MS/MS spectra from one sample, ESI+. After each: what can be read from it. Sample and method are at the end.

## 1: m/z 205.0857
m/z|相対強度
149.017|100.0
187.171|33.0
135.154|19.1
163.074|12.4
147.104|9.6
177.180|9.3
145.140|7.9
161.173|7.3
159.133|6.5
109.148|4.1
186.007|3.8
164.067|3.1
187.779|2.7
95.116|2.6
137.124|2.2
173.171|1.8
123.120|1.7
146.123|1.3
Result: Ion formula probably C12H13O3+. A better scan would help confirm this. Much of the strong signal is not assigned to this ion. Eluted at 619 s.

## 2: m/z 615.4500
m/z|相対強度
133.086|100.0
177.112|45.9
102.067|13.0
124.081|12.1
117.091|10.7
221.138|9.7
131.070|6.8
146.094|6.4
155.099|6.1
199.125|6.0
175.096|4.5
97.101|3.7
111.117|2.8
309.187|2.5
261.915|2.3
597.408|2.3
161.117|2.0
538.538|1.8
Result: Low-mass fragments fit 133.086 C6H13O3+, 131.070 C6H11O3+, 117.091 C6H13O2+. Often a marker: 133.086 (polyethylene glycol unit); isomers are possible. Eluted at 623 s.

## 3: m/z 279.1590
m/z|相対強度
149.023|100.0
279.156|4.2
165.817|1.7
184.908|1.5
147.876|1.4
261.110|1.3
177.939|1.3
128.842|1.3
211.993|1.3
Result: Likely formula C16H22O4 ([M+H]+, ion C16H23O4+). Class: Benzene and substituted derivatives. Eluted at 637 s.
Annotated peaks: 149.023 C8H5O3+ | 279.156 C16H23O4+ precursor
Ranked candidates for C16H22O4 [M+H]+: Dibutyl phthalate, CCCCOC(=O)c1ccccc1C(=O)OCCCC: 0.35 | Diisobutyl phthalate, CC(C)COC(=O)c1ccccc1C(=O)OCC(C)C: 0.08 | Octyl hydrogen phthalate, CCCCCCCCOC(=O)c1ccccc1C(=O)O: 0.06 | other: 0.51

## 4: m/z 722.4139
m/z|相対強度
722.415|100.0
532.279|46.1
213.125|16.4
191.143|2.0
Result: [M+Na]+ of C42H57N3O6; best candidate, uncertain: Antioxidant TH-1790, Cc1cc(C(C)(C)C)c(O)c(C)c1Cn1c(=O)n(Cc2c(C)cc(C(C)(C)C)c(O)c2C)c(=O)n(Cc2c(C)cc(C(C)(C)C)c(O)c2C)c1=O. Eluted at 638 s.
Annotated peaks: 191.143 C13H19O+ | 213.125 C13H18NaO+ | 722.415 C42H57N3NaO6+ precursor
Ranked candidates for C42H57N3O6 [M+Na]+: Antioxidant TH-1790, Cc1cc(C(C)(C)C)c(O)c(C)c1Cn1c(=O)n(Cc2c(C)cc(C(C)(C)C)c(O)c2C)c(=O)n(Cc2c(C)cc(C(C)(C)C)c(O)c2C)c1=O: 0.57 | CCc1cc(Cn2c(=O)n(Cc3cc(CC)c(O)c(C(C)(C)C)c3)c(=O)n(Cc3cc(CC)c(O)c(C(C)(C)C)c3)c2=O)cc(C(C)(C)C)c1O: 0.04 | CC(C)c1cc(Cn2c(=O)n(Cc3cc(C(C)C)c(O)c(C(C)C)c3)c(=O)n(Cc3cc(C(C)C)c(O)c(C(C)C)c3)c2=O)cc(C(C)C)c1O: 0.04 | other: 0.35

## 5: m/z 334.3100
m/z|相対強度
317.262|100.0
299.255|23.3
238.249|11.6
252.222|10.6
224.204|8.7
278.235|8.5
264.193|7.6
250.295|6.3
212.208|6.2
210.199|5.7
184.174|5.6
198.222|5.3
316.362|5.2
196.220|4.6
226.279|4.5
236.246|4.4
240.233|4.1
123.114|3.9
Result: Ion formula probably C22H40NO+. Much of the strong signal is not assigned to this ion. Eluted at 647 s.

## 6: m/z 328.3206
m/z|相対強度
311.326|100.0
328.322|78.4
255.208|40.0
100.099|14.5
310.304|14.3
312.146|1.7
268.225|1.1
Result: Ion formula probably C20H42NO2+. Much of the strong signal is not assigned to this ion. Eluted at 656 s.

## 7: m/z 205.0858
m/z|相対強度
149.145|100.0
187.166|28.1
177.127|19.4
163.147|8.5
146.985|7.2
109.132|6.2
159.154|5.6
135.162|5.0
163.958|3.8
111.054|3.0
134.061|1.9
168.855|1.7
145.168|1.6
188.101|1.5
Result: Ion formula probably C12H13O3+. A better scan would help confirm this. Much of the strong signal is not assigned to this ion. Eluted at 664 s.

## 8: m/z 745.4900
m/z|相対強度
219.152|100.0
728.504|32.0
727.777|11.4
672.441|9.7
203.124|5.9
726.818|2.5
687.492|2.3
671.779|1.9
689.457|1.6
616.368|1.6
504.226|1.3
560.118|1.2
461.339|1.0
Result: Ion formula probably C44H65N4O6+. Another ion of the same compound would help confirm this. Much of the strong signal is not assigned to this ion. Eluted at 667 s.

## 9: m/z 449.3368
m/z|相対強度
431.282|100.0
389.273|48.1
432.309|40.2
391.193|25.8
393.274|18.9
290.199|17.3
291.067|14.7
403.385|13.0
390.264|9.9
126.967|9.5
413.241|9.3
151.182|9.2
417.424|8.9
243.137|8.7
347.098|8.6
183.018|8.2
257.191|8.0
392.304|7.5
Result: Ion formula probably C26H45N2O4+. Eluted at 672 s.

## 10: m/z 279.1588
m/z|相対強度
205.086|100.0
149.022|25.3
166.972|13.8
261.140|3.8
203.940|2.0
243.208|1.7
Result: Tentatively Dibutyl phthalate, CCCCOC(=O)c1ccccc1C(=O)OCCCC or a related isomer (C16H22O4, [M+H]+). Class: Benzene and substituted derivatives. Eluted at 681 s.
Annotated peaks: 205.086 C12H13O3+
Ranked candidates for C16H22O4 [M+H]+: Dibutyl phthalate, CCCCOC(=O)c1ccccc1C(=O)OCCCC: 0.61 | Butyl isobutyl phthalate, CCCCOC(=O)c1ccccc1C(=O)OCC(C)C: 0.05 | other: 0.34

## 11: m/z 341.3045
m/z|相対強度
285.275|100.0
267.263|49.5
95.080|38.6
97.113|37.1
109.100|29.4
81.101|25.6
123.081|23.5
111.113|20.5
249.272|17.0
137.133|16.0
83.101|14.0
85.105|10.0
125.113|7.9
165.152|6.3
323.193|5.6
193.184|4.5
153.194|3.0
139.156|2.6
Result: Ion formula probably C21H41O3+. Much of the strong signal is not assigned to this ion. Eluted at 699 s.

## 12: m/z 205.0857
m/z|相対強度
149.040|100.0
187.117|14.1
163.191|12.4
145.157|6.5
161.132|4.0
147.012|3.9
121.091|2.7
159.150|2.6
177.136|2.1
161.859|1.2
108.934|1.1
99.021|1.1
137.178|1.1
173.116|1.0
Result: Ion formula probably C12H13O3+. A better scan would help confirm this. Eluted at 700 s.

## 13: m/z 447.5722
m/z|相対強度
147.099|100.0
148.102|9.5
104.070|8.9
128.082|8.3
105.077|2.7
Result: Low-mass fragments fit 128.082 C5H10N3O+, 104.070 C4H10NO2+. Eluted at 702 s.

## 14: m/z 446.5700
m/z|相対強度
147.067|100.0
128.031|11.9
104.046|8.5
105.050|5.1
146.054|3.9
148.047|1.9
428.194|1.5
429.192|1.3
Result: Reads as siloxane background ion. Eluted at 704 s.

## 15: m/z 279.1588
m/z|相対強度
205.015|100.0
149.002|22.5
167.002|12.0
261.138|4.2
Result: Ion formula probably C16H23O4+. Much of the strong signal is not assigned to this ion. Eluted at 714 s.

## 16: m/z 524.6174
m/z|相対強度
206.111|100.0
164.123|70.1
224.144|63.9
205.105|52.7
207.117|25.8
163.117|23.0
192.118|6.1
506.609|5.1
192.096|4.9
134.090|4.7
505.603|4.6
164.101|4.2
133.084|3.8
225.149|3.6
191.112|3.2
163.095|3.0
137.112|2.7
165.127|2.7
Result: Reads as inorganic or metal-containing ion. A better scan would help confirm this. Eluted at 715 s.

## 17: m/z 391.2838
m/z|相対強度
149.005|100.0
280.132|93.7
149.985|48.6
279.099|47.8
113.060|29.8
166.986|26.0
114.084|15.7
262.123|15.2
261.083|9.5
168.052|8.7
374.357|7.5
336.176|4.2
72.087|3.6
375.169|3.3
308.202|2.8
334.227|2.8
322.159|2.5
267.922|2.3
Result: Ion formula probably C24H39O4+. Much of the strong signal is not assigned to this ion. Eluted at 717 s.

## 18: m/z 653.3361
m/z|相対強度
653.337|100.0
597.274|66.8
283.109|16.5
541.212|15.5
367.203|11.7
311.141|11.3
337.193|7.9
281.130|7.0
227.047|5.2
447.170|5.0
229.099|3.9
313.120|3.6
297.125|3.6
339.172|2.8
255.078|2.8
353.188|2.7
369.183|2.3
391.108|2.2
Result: Mass differences fit C4H8 to 597.274. Ranked ion formulas (unconfirmed): C34H55O8P2+ 0.64. If right, neutral C34H54O8P2, [M+H]+. Assuming C34H55O8P2+: peaks explained: 597.274 C30H47O8P2+, 541.212 C26H39O8P2+, 447.170 C20H33O7P2+, 367.203 C20H32O4P+, 353.188 C19H30O4P+, 339.172 C18H28O4P+, 337.193 C19H30O3P+, 313.120 C15H22O5P+, 311.141 C16H24O4P+, 297.125 C15H22O4P+, 283.109 C14H20O4P+, 281.130 C15H22O3P+, 255.078 C12H16O4P+, 229.099 C11H18O3P+, 227.047 C10H12O4P+. Eluted at 719 s.

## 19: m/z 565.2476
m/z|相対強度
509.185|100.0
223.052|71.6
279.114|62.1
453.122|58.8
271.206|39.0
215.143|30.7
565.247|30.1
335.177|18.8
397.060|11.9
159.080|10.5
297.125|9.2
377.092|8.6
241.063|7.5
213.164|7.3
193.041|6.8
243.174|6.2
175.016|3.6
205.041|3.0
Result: Ion formula probably C29H43O7P2+. Eluted at 721 s.
Annotated peaks: 159.080 C11H11O+ | 213.164 C16H21+ | 215.143 C15H19O+ | 223.052 C11H12O3P+ | 241.063 C11H14O4P+ | 243.174 C17H23O+ | 271.206 C19H27O+ | 279.114 C15H20O3P+ | 297.125 C15H22O4P+ | 335.177 C19H28O3P+ | 377.092 C15H23O7P2+ | 397.060 C17H19O7P2+ | 453.122 C21H27O7P2+ | 509.185 C25H35O7P2+ | 565.247 C29H43O7P2+ precursor

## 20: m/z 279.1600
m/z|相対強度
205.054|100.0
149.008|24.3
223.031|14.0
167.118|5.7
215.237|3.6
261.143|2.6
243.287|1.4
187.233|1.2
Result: Ion formula C16H23O4+; adduct and structure open. A better scan would help confirm this. Much of the strong signal is not assigned to this ion. Eluted at 734 s.

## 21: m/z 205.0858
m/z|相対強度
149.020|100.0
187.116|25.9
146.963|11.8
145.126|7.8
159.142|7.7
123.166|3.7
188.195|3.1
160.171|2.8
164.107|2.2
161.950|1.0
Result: Likely formula C12H12O3 ([M+H]+, ion C12H13O3+). Much of the strong signal is not assigned to this ion. Eluted at 749 s.

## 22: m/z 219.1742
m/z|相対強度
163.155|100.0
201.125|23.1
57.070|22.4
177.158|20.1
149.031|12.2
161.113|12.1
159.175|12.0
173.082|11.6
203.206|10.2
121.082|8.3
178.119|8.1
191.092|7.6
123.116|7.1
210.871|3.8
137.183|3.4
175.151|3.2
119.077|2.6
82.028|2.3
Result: Ion formula probably C15H23O+. A better scan would help confirm this. Much of the strong signal is not assigned to this ion. Eluted at 751 s.

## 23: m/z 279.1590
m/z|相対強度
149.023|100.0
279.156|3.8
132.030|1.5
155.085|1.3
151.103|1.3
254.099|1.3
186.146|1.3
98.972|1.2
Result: Likely formula C16H22O4 ([M+H]+, ion C16H23O4+). Eluted at 755 s.
Annotated peaks: 149.023 C8H5O3+ | 279.156 C16H23O4+ precursor
Ranked candidates for C16H22O4 [M+H]+: Dibutyl phthalate, CCCCOC(=O)c1ccccc1C(=O)OCCCC: 0.35 | Diisobutyl phthalate, CC(C)COC(=O)c1ccccc1C(=O)OCC(C)C: 0.07 | Octyl hydrogen phthalate, CCCCCCCCOC(=O)c1ccccc1C(=O)O: 0.06 | other: 0.52

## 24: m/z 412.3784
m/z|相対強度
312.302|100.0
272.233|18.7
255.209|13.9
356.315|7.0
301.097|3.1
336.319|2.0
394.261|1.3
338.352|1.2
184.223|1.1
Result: Ion formula probably C25H50NO3+. Eluted at 767 s.
Annotated peaks: 356.315 C21H42NO3+

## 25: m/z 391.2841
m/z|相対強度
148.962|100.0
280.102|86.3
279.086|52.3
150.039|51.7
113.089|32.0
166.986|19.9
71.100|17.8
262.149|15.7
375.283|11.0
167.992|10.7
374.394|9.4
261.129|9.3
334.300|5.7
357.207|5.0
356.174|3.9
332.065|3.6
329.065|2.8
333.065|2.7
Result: Ion formula probably C24H39O4+. A better scan would help confirm this. Much of the strong signal is not assigned to this ion. Eluted at 774 s.

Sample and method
Acquired on: LTQ Velos ETD
Sample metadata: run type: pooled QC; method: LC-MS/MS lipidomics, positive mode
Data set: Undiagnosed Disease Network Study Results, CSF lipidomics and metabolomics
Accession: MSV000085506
